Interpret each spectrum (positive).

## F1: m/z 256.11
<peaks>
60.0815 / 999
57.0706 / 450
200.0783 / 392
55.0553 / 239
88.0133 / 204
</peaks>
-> Small ions: 60.0815 C3H10N+, 57.0706 C4H9+, 55.0553 C4H7+. Retention time: 6.5 min.

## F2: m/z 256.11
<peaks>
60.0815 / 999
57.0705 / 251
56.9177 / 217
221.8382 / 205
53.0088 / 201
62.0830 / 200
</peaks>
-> Small ions: 60.0815 C3H10N+, 57.0705 C4H9+. Retention time: 6.5 min.

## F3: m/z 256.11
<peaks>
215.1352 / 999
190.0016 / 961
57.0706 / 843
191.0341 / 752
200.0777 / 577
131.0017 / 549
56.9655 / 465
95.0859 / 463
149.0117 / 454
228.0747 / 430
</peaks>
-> Small ions: 95.0859 C7H11+, 57.0706 C4H9+. Retention time: 8.0 min.

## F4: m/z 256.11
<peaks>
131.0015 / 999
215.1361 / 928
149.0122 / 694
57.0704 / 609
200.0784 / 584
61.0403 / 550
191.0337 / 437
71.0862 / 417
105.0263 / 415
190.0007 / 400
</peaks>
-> Small ions: 71.0862 C5H11+, 57.0704 C4H9+. Retention time: 7.9 min.

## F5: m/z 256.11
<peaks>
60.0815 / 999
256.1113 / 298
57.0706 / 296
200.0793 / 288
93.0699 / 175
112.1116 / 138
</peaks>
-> Small ions: 112.1116 C7H14N+, 93.0699 C7H9+, 60.0815 C3H10N+, 57.0706 C4H9+. Retention time: 6.5 min.

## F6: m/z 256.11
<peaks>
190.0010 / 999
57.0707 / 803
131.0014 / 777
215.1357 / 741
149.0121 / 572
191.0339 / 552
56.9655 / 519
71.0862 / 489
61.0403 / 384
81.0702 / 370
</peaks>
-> Small ions: 81.0702 C6H9+, 71.0862 C5H11+, 57.0707 C4H9+. Retention time: 8.0 min.

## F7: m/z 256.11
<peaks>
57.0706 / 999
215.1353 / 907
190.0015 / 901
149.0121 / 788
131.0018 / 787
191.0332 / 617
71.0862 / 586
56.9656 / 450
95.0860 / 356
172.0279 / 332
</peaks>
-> Small ions: 95.0860 C7H11+, 71.0862 C5H11+, 57.0706 C4H9+. Retention time: 8.0 min.

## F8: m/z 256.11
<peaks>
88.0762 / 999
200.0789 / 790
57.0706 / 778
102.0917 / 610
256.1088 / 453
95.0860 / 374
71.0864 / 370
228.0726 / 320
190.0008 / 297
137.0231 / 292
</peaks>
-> Small ions: 95.0860 C7H11+, 88.0762 C4H10NO+, 71.0864 C5H11+, 57.0706 C4H9+. Retention time: 7.9 min.

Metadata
Instrument: Q Exactive Plus
Preparation in this study: Compound spotted (50 uL, 10 uM), swabbed, extracted immediately in 50% ethanol; LC-MS on Q Exactive Plus, positive mode.
Sample metadata: run type: pooled QC; method: positive mode, Q Exactive Plus
Study: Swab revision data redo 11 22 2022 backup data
